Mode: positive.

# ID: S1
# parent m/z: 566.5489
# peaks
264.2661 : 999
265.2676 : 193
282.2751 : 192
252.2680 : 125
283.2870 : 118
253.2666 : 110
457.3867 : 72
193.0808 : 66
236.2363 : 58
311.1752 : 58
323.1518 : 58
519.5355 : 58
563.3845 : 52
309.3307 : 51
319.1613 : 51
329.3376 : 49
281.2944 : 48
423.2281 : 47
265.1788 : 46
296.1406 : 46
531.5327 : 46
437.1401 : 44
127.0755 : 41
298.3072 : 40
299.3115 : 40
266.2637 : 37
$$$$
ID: Composition C36H72NO3+; not identified further. A better scan would help confirm this. RT 11.0 min.

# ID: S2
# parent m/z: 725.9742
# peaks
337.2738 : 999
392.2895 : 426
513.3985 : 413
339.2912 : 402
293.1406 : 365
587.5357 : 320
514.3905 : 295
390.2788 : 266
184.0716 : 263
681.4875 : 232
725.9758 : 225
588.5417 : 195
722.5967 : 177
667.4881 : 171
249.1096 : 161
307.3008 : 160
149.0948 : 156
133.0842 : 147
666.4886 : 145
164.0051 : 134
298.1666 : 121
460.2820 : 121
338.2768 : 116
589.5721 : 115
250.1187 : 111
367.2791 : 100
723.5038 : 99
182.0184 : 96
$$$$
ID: No confident match or formula. RT 10.8 min.

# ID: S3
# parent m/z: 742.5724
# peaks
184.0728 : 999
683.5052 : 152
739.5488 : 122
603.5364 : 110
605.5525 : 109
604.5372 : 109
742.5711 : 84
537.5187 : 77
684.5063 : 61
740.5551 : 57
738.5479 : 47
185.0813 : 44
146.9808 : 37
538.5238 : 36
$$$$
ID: Probably PC O-34:3, C42H80NO7P, as [M+H]+. (p = 0.74). RT 10.7 min.
Peak formulas, by exact mass: 185.0813 C9H13O4+ | 742.5711 precursor

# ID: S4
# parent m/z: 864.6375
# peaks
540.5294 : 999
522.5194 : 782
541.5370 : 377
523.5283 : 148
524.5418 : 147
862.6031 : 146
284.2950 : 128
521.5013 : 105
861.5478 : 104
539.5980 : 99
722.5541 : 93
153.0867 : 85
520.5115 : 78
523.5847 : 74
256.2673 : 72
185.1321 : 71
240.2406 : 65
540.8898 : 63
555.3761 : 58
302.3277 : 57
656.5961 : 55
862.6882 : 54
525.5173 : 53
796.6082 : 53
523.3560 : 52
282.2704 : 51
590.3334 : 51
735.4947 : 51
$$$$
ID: Best ion formula, uncertain: C46H90NO13+. RT 10.9 min.

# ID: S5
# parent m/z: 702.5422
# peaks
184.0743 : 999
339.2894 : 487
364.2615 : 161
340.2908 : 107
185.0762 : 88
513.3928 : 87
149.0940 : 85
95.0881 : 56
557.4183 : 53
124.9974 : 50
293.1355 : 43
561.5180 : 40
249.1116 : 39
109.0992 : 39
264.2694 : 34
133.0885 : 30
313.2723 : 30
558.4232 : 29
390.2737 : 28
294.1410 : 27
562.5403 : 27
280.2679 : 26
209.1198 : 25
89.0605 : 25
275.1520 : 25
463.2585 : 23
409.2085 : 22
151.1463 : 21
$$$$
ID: Composition C39H77NO7P+; not identified further. A better scan would help confirm this. (p = 0.97). RT 10.8 min.
Peak formulas, by exact mass: 339.2894 C21H39O3+

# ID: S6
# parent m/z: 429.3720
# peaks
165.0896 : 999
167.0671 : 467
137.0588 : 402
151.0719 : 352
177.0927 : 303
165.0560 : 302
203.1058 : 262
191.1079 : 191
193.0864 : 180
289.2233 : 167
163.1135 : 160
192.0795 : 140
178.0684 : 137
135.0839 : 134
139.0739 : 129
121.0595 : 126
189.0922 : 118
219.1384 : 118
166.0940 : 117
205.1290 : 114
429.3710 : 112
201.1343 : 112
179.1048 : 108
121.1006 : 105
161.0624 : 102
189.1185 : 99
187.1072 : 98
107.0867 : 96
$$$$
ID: Best ion formula, uncertain: C29H49O2+. Much of the strong signal is not assigned to this ion. RT 11.0 min.

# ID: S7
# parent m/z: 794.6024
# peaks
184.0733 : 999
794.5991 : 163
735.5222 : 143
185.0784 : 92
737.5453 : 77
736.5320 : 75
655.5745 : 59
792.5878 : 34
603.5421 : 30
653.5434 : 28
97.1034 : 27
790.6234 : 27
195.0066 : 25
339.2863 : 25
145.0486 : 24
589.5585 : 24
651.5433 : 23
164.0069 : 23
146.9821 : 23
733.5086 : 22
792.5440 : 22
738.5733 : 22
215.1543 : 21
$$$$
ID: A weak lead: PC O-38:5, C46H84NO7P, [M+H]+. A better scan would help confirm this. (p = 0.67). RT 10.7 min.
Peak formulas, by exact mass: 655.5745 C40H80O4P+ (C6H5NO3 lost) | 737.5453 C43H78O7P+ (C3H7N lost) | 794.5991 precursor

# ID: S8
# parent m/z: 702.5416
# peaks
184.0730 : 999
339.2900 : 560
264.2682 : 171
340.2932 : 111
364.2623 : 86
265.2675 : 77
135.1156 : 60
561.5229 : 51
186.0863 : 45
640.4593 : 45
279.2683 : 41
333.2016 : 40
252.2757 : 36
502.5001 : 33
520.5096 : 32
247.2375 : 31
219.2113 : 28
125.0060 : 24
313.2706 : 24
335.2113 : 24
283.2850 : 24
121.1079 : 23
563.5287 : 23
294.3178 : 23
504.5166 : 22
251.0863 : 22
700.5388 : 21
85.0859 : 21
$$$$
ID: Best ion formula, uncertain: C39H77NO7P+. Likely class: Glycerophospholipids. (p = 0.79). RT 10.9 min.
Peak formulas, by exact mass: 135.1156 C10H15+ | 264.2682 C18H34N+ | 279.2683 C19H35O+ | 339.2900 C21H39O3+ | 364.2623 C25H34NO+ | 561.5229 C37H69O3+ (C2H8NO4P lost)

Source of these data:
Organism or sample type: Homo sapiens
MS platform: maXis
Preparation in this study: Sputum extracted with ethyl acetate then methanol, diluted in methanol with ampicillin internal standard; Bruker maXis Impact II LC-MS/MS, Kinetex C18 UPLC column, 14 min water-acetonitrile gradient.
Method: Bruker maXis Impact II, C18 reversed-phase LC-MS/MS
Material: sputum
Extract: ethyl acetate and methanol
Clinical group: cystic fibrosis
Data set: Longitudinal CF Sputum Samples
Tags: Cystic Fibrosis
Accession: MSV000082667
